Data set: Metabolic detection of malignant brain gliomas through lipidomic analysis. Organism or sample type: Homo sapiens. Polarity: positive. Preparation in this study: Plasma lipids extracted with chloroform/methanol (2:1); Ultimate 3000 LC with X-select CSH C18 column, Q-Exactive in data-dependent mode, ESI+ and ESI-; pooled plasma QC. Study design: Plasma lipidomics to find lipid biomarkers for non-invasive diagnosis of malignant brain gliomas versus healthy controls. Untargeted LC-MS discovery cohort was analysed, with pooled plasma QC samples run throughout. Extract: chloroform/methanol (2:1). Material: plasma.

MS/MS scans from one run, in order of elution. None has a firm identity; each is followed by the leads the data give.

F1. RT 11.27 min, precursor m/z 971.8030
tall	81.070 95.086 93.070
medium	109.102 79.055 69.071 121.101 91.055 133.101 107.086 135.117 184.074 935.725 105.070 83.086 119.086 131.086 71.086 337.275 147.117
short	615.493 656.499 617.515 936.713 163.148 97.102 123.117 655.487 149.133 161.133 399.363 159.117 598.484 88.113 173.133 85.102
Ion formula probably C59H107N2O8+. This ion alone may not settle the call.
Peak assignments: 69.071 = C5H9+; 71.086 = C5H11+; 79.055 = C6H7+; 81.070 = C6H9+; 83.086 = C6H11+; 85.102 = C6H13+; 88.113 = C5H14N+; 91.055 = C7H7+; 93.070 = C7H9+; 95.086 = C7H11+; 97.102 = C7H13+; 105.070 = C8H9+; 107.086 = C8H11+; 109.102 = C8H13+; 119.086 = C9H11+; 121.101 = C9H13+; 123.117 = C9H15+; 131.086 = C10H11+; 133.101 = C10H13+; 135.117 = C10H15+; 147.117 = C11H15+; 149.133 = C11H17+; 159.117 = C12H15+; 161.133 = C12H17+; 163.148 = C12H19+; 173.133 = C13H17+; 337.275 = C21H37O3+; 399.363 = C28H47O+; 598.484 = C38H64NO4+; 615.493 = C34H67N2O7+; 655.487 = C36H67N2O8+

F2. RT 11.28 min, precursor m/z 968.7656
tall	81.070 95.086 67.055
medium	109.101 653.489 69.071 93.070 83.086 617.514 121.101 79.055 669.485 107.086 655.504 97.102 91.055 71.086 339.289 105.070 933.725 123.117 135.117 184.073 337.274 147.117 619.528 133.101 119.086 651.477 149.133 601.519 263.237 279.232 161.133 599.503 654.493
By mass alone: 161.133 C12H17+, 149.133 C11H17+, 135.117 C10H15+, 123.117 C9H15+, 121.101 C9H13+, 119.086 C9H11+, 109.101 C8H13+, 107.086 C8H11+, 105.070 C8H9+, 97.102 C7H13+, 95.086 C7H11+, 93.070 C7H9+, 91.055 C7H7+, 83.086 C6H11+, 81.070 C6H9+, 79.055 C6H7+, 71.086 C5H11+, 69.071 C5H9+, 67.055 C5H7+. Possible markers: 91.055 (benzyl or tropylium). No formula scored well. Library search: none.

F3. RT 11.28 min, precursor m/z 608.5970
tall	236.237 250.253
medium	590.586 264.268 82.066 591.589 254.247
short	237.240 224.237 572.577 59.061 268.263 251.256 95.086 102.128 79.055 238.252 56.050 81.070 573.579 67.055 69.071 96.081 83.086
Likely formula C39H77NO3 ([M+H]+, ion C39H78NO3+). Class: Sphingolipids.
Peak assignments: 56.050 = C3H6N+; 79.055 = C6H7+; 81.070 = C6H9+; 82.066 = C5H8N+; 95.086 = C7H11+; 102.128 = C6H16N+; 224.237 = C15H30N+; 236.237 = C16H30N+; 238.252 = C16H32N+; 250.253 = C17H32N+; 254.247 = C16H32NO+; 264.268 = C18H34N+; 268.263 = C17H34NO+; 572.577 = C39H74NO+ (2 H2O lost); 590.586 = C39H76NO2+ (H2O lost)
